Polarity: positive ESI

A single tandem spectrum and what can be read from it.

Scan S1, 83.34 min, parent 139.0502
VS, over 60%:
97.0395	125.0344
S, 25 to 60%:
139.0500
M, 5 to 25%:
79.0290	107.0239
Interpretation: Tentatively Methyl pyrazine 2-carboxylate, COC(=O)c1cnccn1 or a related isomer (C6H6N2O2, [M+H]+).
Assigned peaks: 79.0290 C4H3N2+ (C2H4O2 lost); 97.0395 C4H5N2O+ (C2H2O lost); 107.0239 C5H3N2O+ (CH4O lost); 125.0344 C5H5N2O2+ (CH2 lost); 139.0500 C6H7N2O2+ (precursor)
